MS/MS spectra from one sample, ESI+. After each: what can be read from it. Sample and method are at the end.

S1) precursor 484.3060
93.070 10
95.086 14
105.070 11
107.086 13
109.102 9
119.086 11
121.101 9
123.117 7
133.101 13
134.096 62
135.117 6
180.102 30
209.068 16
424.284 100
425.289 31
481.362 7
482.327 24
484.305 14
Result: C29H42NO5+; most likely C29H41NO5 as [M+H]+. No structure assigned. Estimated probability 0.85. Elutes at 12.1 min.
Fragment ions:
484.305 precursor
424.284 C27H38NO3+ loss of C2H4O2
180.102 C10H14NO2+
134.096 C9H12N+
133.101 C10H13+
119.086 C9H11+
109.102 C8H13+
107.086 C8H11+
105.070 C8H9+
95.086 C7H11+
93.070 C7H9+

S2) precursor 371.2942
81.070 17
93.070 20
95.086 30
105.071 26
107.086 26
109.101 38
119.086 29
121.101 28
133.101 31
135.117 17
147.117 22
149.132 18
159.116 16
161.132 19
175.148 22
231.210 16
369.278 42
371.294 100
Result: Low-mass fragments fit 149.132 C11H17+, 147.117 C11H15+, 133.101 C10H13+, 119.086 C9H11+, 109.101 C8H13+, 107.086 C8H11+, 105.071 C8H9+, 95.086 C7H11+, 93.070 C7H9+, 81.070 C6H9+. Formula: undetermined. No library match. Elutes at 12.2 min.

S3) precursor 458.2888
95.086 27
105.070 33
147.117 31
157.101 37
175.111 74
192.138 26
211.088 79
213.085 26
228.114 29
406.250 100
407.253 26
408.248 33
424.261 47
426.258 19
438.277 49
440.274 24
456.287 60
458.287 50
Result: Ion formula probably C27H40NO5+. This spectrum alone may not be enough to confirm it. Estimated probability 0.52. Elutes at 12.2 min.
Fragment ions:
458.287 precursor
192.138 C12H18NO+
175.111 C12H15O+
157.101 C12H13+
147.117 C11H15+
105.070 C8H9+
95.086 C7H11+

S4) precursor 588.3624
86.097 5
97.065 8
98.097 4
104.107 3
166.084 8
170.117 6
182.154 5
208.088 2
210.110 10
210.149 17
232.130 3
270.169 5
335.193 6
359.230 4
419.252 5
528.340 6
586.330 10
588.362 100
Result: Mass differences fit C2H4O2 to 528.340. Low-mass fragments fit 104.107 C5H14NO+, 98.097 C6H12N+, 86.097 C5H12N+. Formula: undetermined. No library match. Elutes at 12.3 min.

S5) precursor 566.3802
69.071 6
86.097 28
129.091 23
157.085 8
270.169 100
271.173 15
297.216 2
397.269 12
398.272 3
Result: Low-mass fragments fit 86.097 C5H12N+, 69.071 C5H9+. Formula: undetermined. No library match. Elutes at 12.2 min.

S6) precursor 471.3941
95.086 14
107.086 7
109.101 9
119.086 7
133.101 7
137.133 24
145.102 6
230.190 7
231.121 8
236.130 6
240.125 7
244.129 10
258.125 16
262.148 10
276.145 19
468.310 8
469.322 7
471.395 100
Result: Low-mass fragments fit 145.102 C11H13+, 133.101 C10H13+, 119.086 C9H11+, 109.101 C8H13+, 107.086 C8H11+, 95.086 C7H11+. Formula: undetermined. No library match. Elutes at 12.0 min.

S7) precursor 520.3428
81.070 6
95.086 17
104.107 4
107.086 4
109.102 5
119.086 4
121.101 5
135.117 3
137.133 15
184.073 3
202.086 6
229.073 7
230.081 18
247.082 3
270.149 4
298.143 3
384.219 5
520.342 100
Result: Low-mass fragments fit 119.086 C9H11+, 109.102 C8H13+, 107.086 C8H11+, 104.107 C5H14NO+, 95.086 C7H11+, 81.070 C6H9+. Ranked ion formulas (unconfirmed): C33H46NO4+ (100% of fragment height). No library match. Elutes at 12.1 min.

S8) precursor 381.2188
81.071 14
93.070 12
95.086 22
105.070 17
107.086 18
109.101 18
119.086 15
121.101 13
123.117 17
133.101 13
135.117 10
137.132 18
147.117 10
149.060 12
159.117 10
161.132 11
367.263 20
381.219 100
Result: Low-mass fragments fit 161.132 C12H17+, 159.117 C12H15+, 147.117 C11H15+, 133.101 C10H13+, 119.086 C9H11+, 109.101 C8H13+, 107.086 C8H11+, 105.070 C8H9+, 95.086 C7H11+, 93.070 C7H9+, 81.071 C6H9+. Formula: undetermined. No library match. Elutes at 12.0 min.

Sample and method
Sample origin: Tethya (sponge)
Sample: material: frozen sponge tissue; setting: Solomon Islands; method: C18 reversed phase, positive ESI, Bruker ImpactII Qq-TOF; extract: dichloromethane-methanol (1:1)
Title: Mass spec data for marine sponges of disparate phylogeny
